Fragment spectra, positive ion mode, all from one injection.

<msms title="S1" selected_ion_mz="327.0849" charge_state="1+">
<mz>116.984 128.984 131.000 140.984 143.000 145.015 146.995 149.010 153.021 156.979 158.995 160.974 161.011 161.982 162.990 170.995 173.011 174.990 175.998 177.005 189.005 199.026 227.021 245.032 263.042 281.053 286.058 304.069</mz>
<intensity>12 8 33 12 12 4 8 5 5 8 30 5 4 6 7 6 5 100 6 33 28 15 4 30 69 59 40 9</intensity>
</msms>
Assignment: Reads as nickel adduct ion (NiC13H21N2O4+). Estimated probability 0.56. RT = 272 s

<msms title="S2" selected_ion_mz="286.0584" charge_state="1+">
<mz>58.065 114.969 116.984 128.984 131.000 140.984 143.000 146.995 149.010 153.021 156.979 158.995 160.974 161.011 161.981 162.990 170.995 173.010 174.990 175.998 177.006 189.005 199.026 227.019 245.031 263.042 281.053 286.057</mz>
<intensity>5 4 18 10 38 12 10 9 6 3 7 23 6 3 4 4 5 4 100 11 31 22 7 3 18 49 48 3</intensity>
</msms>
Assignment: Reads as nickel adduct ion (NiC11H18NO4+). Estimated probability 0.62. RT = 272 s

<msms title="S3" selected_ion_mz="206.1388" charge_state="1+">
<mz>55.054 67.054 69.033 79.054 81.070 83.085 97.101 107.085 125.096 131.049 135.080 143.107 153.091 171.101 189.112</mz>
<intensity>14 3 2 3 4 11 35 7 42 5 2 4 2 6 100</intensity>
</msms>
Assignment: [M+NH4]+ of C9H16O4, probably Azelaic acid, O=C(O)CCCCCCCC(=O)O. Estimated probability 0.88. RT = 272 s.
Peak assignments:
55.054 = C4H7+
83.085 = C6H11+
97.101 = C7H13+
107.085 = C8H11+
125.096 = C8H13O+
171.101 = C9H15O3+
189.112 = C9H17O4+
Chance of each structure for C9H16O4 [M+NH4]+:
Azelaic acid, O=C(O)CCCCCCCC(=O)O: 88%
other: 12%

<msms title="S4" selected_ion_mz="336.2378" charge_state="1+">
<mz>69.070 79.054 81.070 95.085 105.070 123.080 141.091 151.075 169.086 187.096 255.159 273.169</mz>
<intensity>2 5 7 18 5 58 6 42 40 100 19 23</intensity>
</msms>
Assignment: Ion C16H34NO6+, likely [M+NH4]+ of C16H30O6; structure open. Estimated probability 0.86. RT = 272 s.
Peak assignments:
79.054 = C6H7+
81.070 = C6H9+
95.085 = C7H11+
105.070 = C8H9+
123.080 = C8H11O+
141.091 = C8H13O2+
151.075 = C9H11O2+
169.086 = C9H13O3+
255.159 = C14H23O4+
273.169 = C14H25O5+

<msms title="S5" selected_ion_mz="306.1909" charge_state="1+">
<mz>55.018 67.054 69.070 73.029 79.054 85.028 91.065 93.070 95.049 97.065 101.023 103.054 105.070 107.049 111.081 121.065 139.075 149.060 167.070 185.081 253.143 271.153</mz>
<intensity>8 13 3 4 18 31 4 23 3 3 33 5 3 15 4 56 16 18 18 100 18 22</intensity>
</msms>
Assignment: Ion C14H28NO6+, likely [M+NH4]+ of C14H24O6; structure open. Estimated probability 0.94. RT = 274 s.
Peak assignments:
55.018 = C3H3O+
67.054 = C5H7+
73.029 = C3H5O2+
79.054 = C6H7+
85.028 = C4H5O2+
93.070 = C7H9+
101.023 = C4H5O3+
103.054 = C8H7+
107.049 = C7H7O+
121.065 = C8H9O+
139.075 = C8H11O2+
149.060 = C9H9O2+
167.070 = C9H11O3+
253.143 = C14H21O4+
271.153 = C14H23O5+

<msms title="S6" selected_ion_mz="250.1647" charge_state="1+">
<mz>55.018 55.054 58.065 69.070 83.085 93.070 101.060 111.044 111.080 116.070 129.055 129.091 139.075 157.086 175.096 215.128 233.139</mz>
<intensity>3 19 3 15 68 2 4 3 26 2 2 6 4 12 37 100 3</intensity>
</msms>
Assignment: Tentatively 8-(3-hydroxypropoxy)-8-oxooctanoic acid, O=C(O)CCCCCCC(=O)OCCCO (C11H20O5, [M+NH4]+). Estimated probability 0.53. RT = 275 s.
Peak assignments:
55.054 = C4H7+
69.070 = C5H9+
83.085 = C6H11+
101.060 = C5H9O2+
111.080 = C7H11O+
129.091 = C7H13O2+
157.086 = C8H13O3+
175.096 = C8H15O4+
215.128 = C11H19O4+
Chance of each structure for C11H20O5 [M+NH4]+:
8-(3-hydroxypropoxy)-8-oxooctanoic acid, O=C(O)CCCCCCC(=O)OCCCO: 53%
CC(O)COC(=O)CCCCCCC(=O)O (in silico): 7%
other: 40%

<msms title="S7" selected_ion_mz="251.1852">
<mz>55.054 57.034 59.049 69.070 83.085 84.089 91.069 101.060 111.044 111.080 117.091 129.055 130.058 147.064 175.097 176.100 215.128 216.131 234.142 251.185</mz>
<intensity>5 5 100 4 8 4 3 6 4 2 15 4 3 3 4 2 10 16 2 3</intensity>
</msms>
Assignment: Tentatively Tetrapropylene glycol, CC(O)COC(C)COC(C)COC(C)CO (C12H26O5, [M+H]+). Likely class: Organooxygen compounds. Estimated probability 0.59. RT = 275 s.
Peak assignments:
55.054 = C4H7+
57.034 = C3H5O+
59.049 = C3H7O+
69.070 = C5H9+
83.085 = C6H11+
101.060 = C5H9O2+
117.091 = C6H13O2+
251.185 = C12H27O5+ (precursor)
Chance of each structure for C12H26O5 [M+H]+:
Tetrapropylene glycol, CC(O)COC(C)COC(C)COC(C)CO: 59%
3-[3-[3-(3-hydroxypropoxy)propoxy]propoxy]propan-1-ol, OCCCOCCCOCCCOCCCO: 7%
CC(O)COCC(C)OC(C)COCC(C)O: 6%
other: 28%

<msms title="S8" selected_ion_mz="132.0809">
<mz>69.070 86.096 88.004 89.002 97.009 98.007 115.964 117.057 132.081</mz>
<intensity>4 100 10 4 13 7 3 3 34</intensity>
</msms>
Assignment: Tentative composition C9H10N+. May be an in-source fragment. Much of the strong signal is not assigned to this ion. RT = 276 s

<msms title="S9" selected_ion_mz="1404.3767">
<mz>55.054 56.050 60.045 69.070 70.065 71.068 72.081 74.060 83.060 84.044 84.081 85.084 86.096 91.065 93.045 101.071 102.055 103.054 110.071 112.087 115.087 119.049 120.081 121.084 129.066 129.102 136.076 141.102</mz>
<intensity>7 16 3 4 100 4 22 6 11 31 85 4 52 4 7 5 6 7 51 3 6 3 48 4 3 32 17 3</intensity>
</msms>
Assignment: By mass alone: 136.076 C8H10NO+, 129.102 C6H13N2O+, 115.087 C5H11N2O+, 110.071 C5H8N3+, 103.054 C8H7+, 102.055 C4H8NO2+, 101.071 C4H9N2O+, 93.045 C5H5N2+, 86.096 C5H12N+, 84.081 C5H10N+, 84.044 C4H6NO+, 83.060 C4H7N2+, 74.060 C3H8NO+, 72.081 C4H10N+, 70.065 C4H8N+, 56.050 C3H6N+, 55.054 C4H7+. Often a marker: 136.076 (tyrosine immonium), 110.071 (histidine immonium), 86.096 (leucine or isoleucine immonium); isomers are possible. RT = 282 s

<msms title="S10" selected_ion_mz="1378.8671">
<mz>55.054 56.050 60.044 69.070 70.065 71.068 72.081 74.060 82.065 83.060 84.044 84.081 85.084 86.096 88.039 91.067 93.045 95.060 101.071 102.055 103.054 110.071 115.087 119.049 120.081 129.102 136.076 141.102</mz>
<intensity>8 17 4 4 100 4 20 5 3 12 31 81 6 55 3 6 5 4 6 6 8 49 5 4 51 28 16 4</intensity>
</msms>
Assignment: By mass alone: 136.076 C8H10NO+, 129.102 C6H13N2O+, 110.071 C5H8N3+, 103.054 C8H7+, 102.055 C4H8NO2+, 101.071 C4H9N2O+, 93.045 C5H5N2+, 86.096 C5H12N+, 84.081 C5H10N+, 84.044 C4H6NO+, 83.060 C4H7N2+, 72.081 C4H10N+, 70.065 C4H8N+, 56.050 C3H6N+, 55.054 C4H7+. Often a marker: 136.076 (tyrosine immonium), 110.071 (histidine immonium), 86.096 (leucine or isoleucine immonium); isomers are possible. RT = 283 s

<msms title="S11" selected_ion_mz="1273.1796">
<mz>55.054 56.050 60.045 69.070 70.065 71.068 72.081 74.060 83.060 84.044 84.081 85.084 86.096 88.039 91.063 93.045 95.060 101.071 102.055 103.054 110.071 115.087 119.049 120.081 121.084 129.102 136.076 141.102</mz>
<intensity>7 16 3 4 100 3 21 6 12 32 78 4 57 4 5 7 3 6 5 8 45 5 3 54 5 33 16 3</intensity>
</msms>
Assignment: By mass alone: 136.076 C8H10NO+, 129.102 C6H13N2O+, 115.087 C5H11N2O+, 110.071 C5H8N3+, 103.054 C8H7+, 102.055 C4H8NO2+, 101.071 C4H9N2O+, 93.045 C5H5N2+, 86.096 C5H12N+, 84.081 C5H10N+, 84.044 C4H6NO+, 83.060 C4H7N2+, 74.060 C3H8NO+, 72.081 C4H10N+, 70.065 C4H8N+, 56.050 C3H6N+, 55.054 C4H7+. Often a marker: 136.076 (tyrosine immonium), 110.071 (histidine immonium), 86.096 (leucine or isoleucine immonium); isomers are possible. RT = 283 s

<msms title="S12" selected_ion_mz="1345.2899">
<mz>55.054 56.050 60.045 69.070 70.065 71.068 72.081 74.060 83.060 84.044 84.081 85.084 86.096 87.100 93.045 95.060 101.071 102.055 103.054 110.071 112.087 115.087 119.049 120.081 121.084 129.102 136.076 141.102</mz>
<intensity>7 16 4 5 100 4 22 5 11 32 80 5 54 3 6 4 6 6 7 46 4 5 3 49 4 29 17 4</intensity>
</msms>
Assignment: By mass alone: 136.076 C8H10NO+, 129.102 C6H13N2O+, 110.071 C5H8N3+, 103.054 C8H7+, 102.055 C4H8NO2+, 101.071 C4H9N2O+, 93.045 C5H5N2+, 86.096 C5H12N+, 84.081 C5H10N+, 84.044 C4H6NO+, 83.060 C4H7N2+, 74.060 C3H8NO+, 72.081 C4H10N+, 70.065 C4H8N+, 69.070 C5H9+, 56.050 C3H6N+, 55.054 C4H7+. Often a marker: 136.076 (tyrosine immonium), 110.071 (histidine immonium), 86.096 (leucine or isoleucine immonium); isomers are possible. RT = 283 s

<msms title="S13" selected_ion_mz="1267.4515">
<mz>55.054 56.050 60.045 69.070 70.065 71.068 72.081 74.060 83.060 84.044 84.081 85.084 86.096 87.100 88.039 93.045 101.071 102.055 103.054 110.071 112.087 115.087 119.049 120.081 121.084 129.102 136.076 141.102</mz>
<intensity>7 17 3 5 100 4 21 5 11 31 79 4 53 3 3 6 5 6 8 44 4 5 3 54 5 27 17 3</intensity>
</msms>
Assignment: By mass alone: 136.076 C8H10NO+, 129.102 C6H13N2O+, 110.071 C5H8N3+, 103.054 C8H7+, 102.055 C4H8NO2+, 101.071 C4H9N2O+, 93.045 C5H5N2+, 86.096 C5H12N+, 84.081 C5H10N+, 84.044 C4H6NO+, 83.060 C4H7N2+, 74.060 C3H8NO+, 72.081 C4H10N+, 70.065 C4H8N+, 56.050 C3H6N+, 55.054 C4H7+. Often a marker: 136.076 (tyrosine immonium), 110.071 (histidine immonium), 86.096 (leucine or isoleucine immonium); isomers are possible. RT = 283 s

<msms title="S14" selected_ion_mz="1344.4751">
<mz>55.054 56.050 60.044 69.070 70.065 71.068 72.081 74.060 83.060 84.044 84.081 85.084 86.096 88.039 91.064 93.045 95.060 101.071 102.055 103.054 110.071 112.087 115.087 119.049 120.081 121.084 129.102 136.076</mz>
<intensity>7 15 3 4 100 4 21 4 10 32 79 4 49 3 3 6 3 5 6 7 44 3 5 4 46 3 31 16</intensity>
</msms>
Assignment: By mass alone: 136.076 C8H10NO+, 129.102 C6H13N2O+, 110.071 C5H8N3+, 103.054 C8H7+, 102.055 C4H8NO2+, 101.071 C4H9N2O+, 93.045 C5H5N2+, 86.096 C5H12N+, 84.081 C5H10N+, 84.044 C4H6NO+, 83.060 C4H7N2+, 72.081 C4H10N+, 70.065 C4H8N+, 56.050 C3H6N+, 55.054 C4H7+. Often a marker: 136.076 (tyrosine immonium), 110.071 (histidine immonium), 86.096 (leucine or isoleucine immonium); isomers are possible. RT = 283 s

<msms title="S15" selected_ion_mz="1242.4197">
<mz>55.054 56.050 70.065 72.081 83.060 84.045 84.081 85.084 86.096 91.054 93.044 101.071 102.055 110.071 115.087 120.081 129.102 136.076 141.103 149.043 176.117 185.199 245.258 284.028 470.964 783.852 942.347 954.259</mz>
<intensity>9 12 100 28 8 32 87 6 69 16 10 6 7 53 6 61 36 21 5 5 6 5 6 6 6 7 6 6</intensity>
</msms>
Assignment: By mass alone: 136.076 C8H10NO+, 129.102 C6H13N2O+, 115.087 C5H11N2O+, 110.071 C5H8N3+, 102.055 C4H8NO2+, 101.071 C4H9N2O+, 93.044 C5H5N2+, 91.054 C7H7+, 86.096 C5H12N+, 84.081 C5H10N+, 84.045 C4H6NO+, 83.060 C4H7N2+, 72.081 C4H10N+, 70.065 C4H8N+, 56.050 C3H6N+, 55.054 C4H7+. Often a marker: 136.076 (tyrosine immonium), 110.071 (histidine immonium), 91.054 (benzyl or tropylium); isomers are possible. RT = 283 s

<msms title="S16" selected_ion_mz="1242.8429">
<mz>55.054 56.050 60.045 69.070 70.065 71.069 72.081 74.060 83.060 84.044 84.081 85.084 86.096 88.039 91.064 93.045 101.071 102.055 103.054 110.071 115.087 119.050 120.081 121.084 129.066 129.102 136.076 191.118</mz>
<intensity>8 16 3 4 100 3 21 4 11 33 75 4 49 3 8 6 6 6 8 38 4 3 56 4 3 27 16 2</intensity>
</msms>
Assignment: By mass alone: 136.076 C8H10NO+, 129.102 C6H13N2O+, 110.071 C5H8N3+, 103.054 C8H7+, 102.055 C4H8NO2+, 101.071 C4H9N2O+, 93.045 C5H5N2+, 86.096 C5H12N+, 84.081 C5H10N+, 84.044 C4H6NO+, 83.060 C4H7N2+, 72.081 C4H10N+, 70.065 C4H8N+, 56.050 C3H6N+, 55.054 C4H7+. Often a marker: 136.076 (tyrosine immonium), 110.071 (histidine immonium), 86.096 (leucine or isoleucine immonium); isomers are possible. RT = 283 s

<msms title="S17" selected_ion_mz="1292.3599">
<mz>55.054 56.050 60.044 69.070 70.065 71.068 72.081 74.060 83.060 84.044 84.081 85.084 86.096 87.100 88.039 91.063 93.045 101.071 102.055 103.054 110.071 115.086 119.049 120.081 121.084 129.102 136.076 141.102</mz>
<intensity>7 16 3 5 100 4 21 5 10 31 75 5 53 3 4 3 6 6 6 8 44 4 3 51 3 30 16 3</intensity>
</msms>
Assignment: By mass alone: 136.076 C8H10NO+, 129.102 C6H13N2O+, 110.071 C5H8N3+, 103.054 C8H7+, 102.055 C4H8NO2+, 101.071 C4H9N2O+, 93.045 C5H5N2+, 86.096 C5H12N+, 84.081 C5H10N+, 84.044 C4H6NO+, 83.060 C4H7N2+, 74.060 C3H8NO+, 72.081 C4H10N+, 70.065 C4H8N+, 69.070 C5H9+, 56.050 C3H6N+, 55.054 C4H7+. Often a marker: 136.076 (tyrosine immonium), 110.071 (histidine immonium), 86.096 (leucine or isoleucine immonium); isomers are possible. RT = 283 s

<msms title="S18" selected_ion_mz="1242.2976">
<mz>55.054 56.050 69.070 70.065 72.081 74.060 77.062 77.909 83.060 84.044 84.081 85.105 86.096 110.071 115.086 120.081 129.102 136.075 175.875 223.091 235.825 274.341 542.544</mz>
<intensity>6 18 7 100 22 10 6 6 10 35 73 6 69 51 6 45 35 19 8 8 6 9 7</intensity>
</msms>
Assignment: By mass alone: 136.075 C8H10NO+, 129.102 C6H13N2O+, 115.086 C5H11N2O+, 110.071 C5H8N3+, 86.096 C5H12N+, 84.081 C5H10N+, 84.044 C4H6NO+, 83.060 C4H7N2+, 74.060 C3H8NO+, 72.081 C4H10N+, 70.065 C4H8N+, 69.070 C5H9+, 56.050 C3H6N+, 55.054 C4H7+. Often a marker: 136.075 (tyrosine immonium), 110.071 (histidine immonium), 86.096 (leucine or isoleucine immonium); isomers are possible. RT = 284 s

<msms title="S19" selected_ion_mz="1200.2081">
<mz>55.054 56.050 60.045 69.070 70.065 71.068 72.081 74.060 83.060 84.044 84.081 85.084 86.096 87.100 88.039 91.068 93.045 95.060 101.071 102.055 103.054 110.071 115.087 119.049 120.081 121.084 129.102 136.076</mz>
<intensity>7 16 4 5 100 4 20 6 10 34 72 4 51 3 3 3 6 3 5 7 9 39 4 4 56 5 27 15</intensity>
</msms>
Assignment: By mass alone: 136.076 C8H10NO+, 129.102 C6H13N2O+, 110.071 C5H8N3+, 103.054 C8H7+, 102.055 C4H8NO2+, 101.071 C4H9N2O+, 93.045 C5H5N2+, 86.096 C5H12N+, 84.081 C5H10N+, 84.044 C4H6NO+, 83.060 C4H7N2+, 74.060 C3H8NO+, 72.081 C4H10N+, 70.065 C4H8N+, 56.050 C3H6N+, 55.054 C4H7+. Often a marker: 136.076 (tyrosine immonium), 110.071 (histidine immonium), 86.096 (leucine or isoleucine immonium); isomers are possible. RT = 284 s

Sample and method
Species: Mus musculus
MS platform: Q Exactive
Preparation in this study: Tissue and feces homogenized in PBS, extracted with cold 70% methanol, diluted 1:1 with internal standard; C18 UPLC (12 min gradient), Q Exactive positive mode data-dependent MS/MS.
Extract: 70% methanol
Genotype: wild type
Material: blood serum
Title: BAAT knockout mouse metabolome
Keywords: Mouse, bile acid, BAAT
MassIVE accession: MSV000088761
